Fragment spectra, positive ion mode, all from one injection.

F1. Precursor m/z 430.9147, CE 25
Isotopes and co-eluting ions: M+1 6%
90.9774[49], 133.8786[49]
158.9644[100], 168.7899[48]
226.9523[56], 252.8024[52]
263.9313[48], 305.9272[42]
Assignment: Reads as inorganic or metal-containing ion. Estimated probability 0.65. Observed at 14.2 min.

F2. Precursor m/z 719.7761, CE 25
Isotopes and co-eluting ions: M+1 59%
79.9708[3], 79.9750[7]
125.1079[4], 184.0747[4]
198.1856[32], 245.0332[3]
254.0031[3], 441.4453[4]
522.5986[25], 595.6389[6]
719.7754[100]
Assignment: Fragments with one fitting formula: 125.1079 C7H13N2+. Ranked ion formulas (unconfirmed): C48H99N2O+ (score 0.43, explains 47%). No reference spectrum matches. Observed at 14.4 min.

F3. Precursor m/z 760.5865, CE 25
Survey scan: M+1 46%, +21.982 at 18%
88.3841[3], 90.3290[2]
94.7962[3], 97.4800[5]
97.4851[4], 105.5283[3]
123.2673[3], 151.7116[3]
184.0735[100] <C5H15NO4P+>, 216.9231[4]
465.0887[3]
Assignment: C42H83NO8P+; most likely C42H82NO8P as [M+H]+. No structure assigned. Class: Glycerophospholipids. Estimated probability 0.87. Observed at 14.5 min.

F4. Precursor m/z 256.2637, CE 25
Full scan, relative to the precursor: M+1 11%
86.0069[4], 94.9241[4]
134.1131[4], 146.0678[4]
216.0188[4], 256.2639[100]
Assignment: Ion formula probably C16H34NO+. Observed at 14.5 min.

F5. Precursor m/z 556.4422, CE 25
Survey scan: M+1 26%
89.0603[100] <C4H9O2+>, 100.9184[22]
133.0859[84] <C6H13O3+>, 177.1120[34]
216.9227[31], 371.2233[20]
Assignment: C28H62NO9+; most likely C28H58O9 as [M+NH4]+. No structure assigned. The call may need more than this one scan. Estimated probability 0.70. Observed at 14.7 min.
Candidates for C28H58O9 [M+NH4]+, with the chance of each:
- Octaethylene glycol monododecyl ether, CCCCCCCCCCCCOCCOCCOCCOCCOCCOCCOCCOCCO, p=0.52
- something else, p=0.48

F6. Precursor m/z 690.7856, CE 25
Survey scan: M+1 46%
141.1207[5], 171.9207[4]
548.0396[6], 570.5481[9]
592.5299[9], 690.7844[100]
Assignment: Reads as inorganic or metal-containing ion. Estimated probability 0.65. Observed at 14.9 min.

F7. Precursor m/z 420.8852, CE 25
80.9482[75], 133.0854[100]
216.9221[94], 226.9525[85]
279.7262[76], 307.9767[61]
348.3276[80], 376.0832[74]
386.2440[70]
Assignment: Reads as inorganic or metal-containing ion. This scan alone may not settle the call. Estimated probability 0.78. Observed at 15.1 min.

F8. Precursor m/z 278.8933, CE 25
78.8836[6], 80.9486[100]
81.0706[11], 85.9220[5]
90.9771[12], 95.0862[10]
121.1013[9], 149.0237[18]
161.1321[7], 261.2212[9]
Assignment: No confident formula. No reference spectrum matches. The spectrum may be mixed. Observed at 15.1 min.

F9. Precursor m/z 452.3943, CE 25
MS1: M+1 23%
89.0604[43], 94.0739[21]
102.1282[100], 133.0859[43]
143.8307[21], 177.1097[30]
239.1493[58] <C10H23O6+>, 392.4409[23]
426.2778[23]
Assignment: Ion formula probably C24H54NO6+. Estimated probability 0.85. Observed at 15.1 min.

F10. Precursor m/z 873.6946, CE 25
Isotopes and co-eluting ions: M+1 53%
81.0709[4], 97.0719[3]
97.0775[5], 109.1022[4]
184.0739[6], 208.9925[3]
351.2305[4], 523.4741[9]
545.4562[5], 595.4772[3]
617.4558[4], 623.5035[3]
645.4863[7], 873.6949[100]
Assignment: Fragments with one fitting formula: 109.1022 C8H13+. No confident formula. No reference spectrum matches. Observed at 15.7 min.

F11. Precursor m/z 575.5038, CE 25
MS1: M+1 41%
81.0705[36] <C6H9+>, 83.0862[25] <C6H11+>
93.0705[9] <C7H9+>, 95.0861[35] <C7H11+>
97.1017[19] <C7H13+>, 109.1016[21] <C8H13+>
111.1173[10] <C8H15+>, 121.1016[21] <C9H13+>
123.1169[11] <C9H15+>, 135.1169[18] <C10H15+>
137.1328[8] <C10H17+>, 149.1329[10] <C11H17+>
265.2534[10] <C18H33O+>, 575.5038[100] <C37H67O4+ (precursor)>
Assignment: Ion formula probably C37H67O4+. The call may need more than this one scan. Estimated probability 0.62. Observed at 15.8 min.

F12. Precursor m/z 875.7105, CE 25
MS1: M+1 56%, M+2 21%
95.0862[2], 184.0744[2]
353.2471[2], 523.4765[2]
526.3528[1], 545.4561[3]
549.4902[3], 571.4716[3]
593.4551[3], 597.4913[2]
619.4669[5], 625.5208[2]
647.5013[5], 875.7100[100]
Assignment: Fragments with one fitting formula: 95.0862 C7H11+. No confident formula. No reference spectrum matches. Observed at 15.9 min.

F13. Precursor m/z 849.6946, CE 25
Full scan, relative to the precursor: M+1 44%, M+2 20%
148.0320[2], 208.2403[3]
303.2644[3], 327.2321[3] <C20H32NaO2+>
523.4749[3] <C33H63O4+>, 545.4490[3]
593.4543[5], 599.5022[4] <C37H68NaO4+>
621.4883[4] <C39H66NaO4+>, 849.6936[100] <C53H94NaO6+ (precursor)>
Assignment: Ion formula probably C53H94NaO6+. Class: Glycerolipids. Estimated probability 0.80. Observed at 15.9 min.

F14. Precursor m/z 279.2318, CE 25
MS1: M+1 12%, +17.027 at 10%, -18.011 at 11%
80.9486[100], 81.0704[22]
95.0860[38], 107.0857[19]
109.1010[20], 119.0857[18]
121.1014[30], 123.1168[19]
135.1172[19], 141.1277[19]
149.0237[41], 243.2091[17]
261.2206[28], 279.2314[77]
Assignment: Fragments with one fitting formula: 141.1277 C9H17O+, 135.1172 C10H15+, 121.1014 C9H13+, 119.0857 C9H11+, 107.0857 C8H11+, 95.0860 C7H11+, 81.0704 C6H9+. No confident formula. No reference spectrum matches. Observed at 15.9 min.

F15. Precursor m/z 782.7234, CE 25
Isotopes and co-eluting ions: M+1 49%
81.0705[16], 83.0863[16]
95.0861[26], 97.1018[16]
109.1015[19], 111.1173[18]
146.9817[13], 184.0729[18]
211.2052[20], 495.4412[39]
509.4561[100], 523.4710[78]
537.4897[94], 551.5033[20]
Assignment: The ion is C48H96NO6+. This scan alone may not settle the call. Observed at 16.1 min.

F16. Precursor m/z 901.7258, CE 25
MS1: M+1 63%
81.0707[2] <C6H9+>, 83.0860[1] <C6H11+>
85.1018[1] <C6H13+>, 95.0864[2] <C7H11+>
109.1020[1] <C8H13+>, 131.0862[1] <C10H11+>
184.0742[3] <C9H12O4+•>, 239.2381[1] <C16H31O+>
351.2290[6], 551.5021[6] <C33H68NaO4+>
573.4839[5], 623.5053[4]
645.4868[12] <C41H66NaO4+>, 901.7260[100] <C57H98NaO6+ (precursor)>
Assignment: Ion formula probably C57H98NaO6+. Observed at 16.1 min.

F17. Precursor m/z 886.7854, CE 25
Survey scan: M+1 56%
81.0706[38] <C6H9+>, 83.0862[20] <C6H11+>
95.0860[40] <C7H11+>, 97.1017[27] <C7H13+>
109.1015[21] <C8H13+>, 121.1015[20] <C9H13+>
123.1175[18] <C9H15+>, 135.1169[21] <C10H15+>
137.1328[11] <C10H17+>, 265.2521[13]
587.5038[100], 589.5179[95]
601.5201[79] <C39H69O4+>, 615.5258[16] <C39H69NO4+•>
Assignment: The ion is C56H104NO6+. Class: Glycerolipids. Estimated probability 1.00. Observed at 16.2 min.

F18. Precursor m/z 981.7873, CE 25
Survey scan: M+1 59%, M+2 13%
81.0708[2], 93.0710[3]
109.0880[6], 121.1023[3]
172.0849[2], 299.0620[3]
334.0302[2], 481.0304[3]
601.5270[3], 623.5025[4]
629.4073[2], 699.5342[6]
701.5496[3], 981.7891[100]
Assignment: The ion is C63H106NaO6+. This ion alone may not settle the call. Observed at 16.2 min.

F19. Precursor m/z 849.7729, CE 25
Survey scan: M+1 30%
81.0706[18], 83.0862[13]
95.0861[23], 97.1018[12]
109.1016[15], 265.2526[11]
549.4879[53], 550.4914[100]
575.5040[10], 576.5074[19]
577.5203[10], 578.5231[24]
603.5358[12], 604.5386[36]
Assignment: The ion is C53H102NO6+. What was isolated is the M+1 isotope of that ion. Observed at 16.3 min.

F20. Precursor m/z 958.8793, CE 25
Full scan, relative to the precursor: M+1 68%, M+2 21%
85.1018[11] <C6H13+>, 102.1283[100]
175.1467[3], 184.0735[7]
194.9072[3], 214.8386[3]
373.9162[3], 716.4586[3]
945.5036[3]
Assignment: Ion formula probably C61H116NO6+. This scan alone may not settle the call. Estimated probability 0.82. Observed at 16.4 min.

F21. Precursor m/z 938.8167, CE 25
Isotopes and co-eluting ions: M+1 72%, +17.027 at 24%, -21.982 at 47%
80.9487[34], 81.0708[68] <C6H9+>
83.0862[43] <C6H11+>, 91.0546[28] <C7H7+>
93.0702[30] <C7H9+>, 95.0861[65] <C7H11+>
109.1016[67] <C8H13+>, 121.1013[52] <C9H13+>
123.1169[31] <C9H15+>, 135.1168[44] <C10H15+>
591.5345[100], 617.5480[43]
639.5305[46], 880.7384[45]
Assignment: The ion is C60H108NO6+. Class: Glycerolipids. Estimated probability 1.00. Observed at 16.4 min.

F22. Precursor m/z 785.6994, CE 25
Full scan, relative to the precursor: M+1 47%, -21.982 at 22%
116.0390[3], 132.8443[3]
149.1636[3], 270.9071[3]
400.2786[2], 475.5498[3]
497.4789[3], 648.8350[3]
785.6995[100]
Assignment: Ion formula probably C49H94NaO5+. This ion alone may not settle the call. Observed at 16.5 min.

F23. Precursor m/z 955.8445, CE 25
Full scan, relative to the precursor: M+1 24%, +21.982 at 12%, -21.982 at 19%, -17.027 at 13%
81.0705[51] <C6H9+>, 82.0740[37]
83.0863[46] <C6H11+>, 95.0861[78] <C7H11+>
97.1020[39] <C7H13+>, 109.1017[36] <C8H13+>
578.5255[75], 579.5248[100]
580.5275[76], 654.5511[42] <C42H72NO4+>
655.5558[77] <C42H73NO4+•>, 656.5542[60] <C41H72N2O4+•>
681.5698[45], 682.5712[57]
Assignment: Ion formula probably C60H111N2O6+. This ion alone may not settle the call. Estimated probability 0.90. Observed at 16.5 min.

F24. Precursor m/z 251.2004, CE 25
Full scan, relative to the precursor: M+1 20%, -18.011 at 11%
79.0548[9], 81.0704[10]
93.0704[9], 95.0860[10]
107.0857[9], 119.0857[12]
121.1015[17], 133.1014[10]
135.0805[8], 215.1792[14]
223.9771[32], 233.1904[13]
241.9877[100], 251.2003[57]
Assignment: The ion is C16H27O2+. Observed at 16.5 min.

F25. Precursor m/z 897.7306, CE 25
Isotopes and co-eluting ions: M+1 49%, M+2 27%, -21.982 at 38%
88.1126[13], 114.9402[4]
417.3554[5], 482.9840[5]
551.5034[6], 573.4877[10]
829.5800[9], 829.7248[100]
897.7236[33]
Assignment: The ion is C55H102KO6+. This ion alone may not settle the call. Observed at 16.6 min.

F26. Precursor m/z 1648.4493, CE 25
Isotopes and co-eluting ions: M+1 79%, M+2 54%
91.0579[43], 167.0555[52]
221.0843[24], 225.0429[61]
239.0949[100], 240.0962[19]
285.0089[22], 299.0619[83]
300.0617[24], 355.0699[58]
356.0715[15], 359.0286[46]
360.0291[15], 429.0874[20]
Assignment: Reads as siloxane background ion. Estimated probability 0.95. Observed at 16.7 min.

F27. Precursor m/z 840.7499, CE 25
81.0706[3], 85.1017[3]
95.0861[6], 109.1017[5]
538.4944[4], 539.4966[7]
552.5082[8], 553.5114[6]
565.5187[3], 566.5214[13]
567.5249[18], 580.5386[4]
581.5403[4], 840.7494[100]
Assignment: Fragments with one fitting formula: 109.1017 C8H13+, 95.0861 C7H11+, 85.1017 C6H13+, 81.0706 C6H9+. No confident formula. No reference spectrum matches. The spectrum may be mixed. Observed at 16.8 min.

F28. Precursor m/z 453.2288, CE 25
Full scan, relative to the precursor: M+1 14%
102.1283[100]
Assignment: Fragments with one fitting formula: 102.1283 C6H16N+. Ranked ion formulas (unconfirmed): C28H29N4O2+ (score 0.54, explains 86%). The first would be C28H28N4O2 as [M+H]+. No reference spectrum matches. Observed at 16.9 min.

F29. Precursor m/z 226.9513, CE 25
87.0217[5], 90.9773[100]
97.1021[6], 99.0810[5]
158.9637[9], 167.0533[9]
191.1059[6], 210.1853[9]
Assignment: Likely salt cluster ion: C3HO4F3Na3+. Estimated probability 0.97. Observed at 17.1 min.

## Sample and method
Species: Homo sapiens
MS platform: Thermo Q Exactive Orbitrap
Sample: genotype: STBD1 knockdown (shSTBD1); strain: RCC4; extract: methanol-chloroform lipid extraction; medium: DMEM with 10% fetal bovine serum; method: positive ion mode; material: renal cancer cells
Title: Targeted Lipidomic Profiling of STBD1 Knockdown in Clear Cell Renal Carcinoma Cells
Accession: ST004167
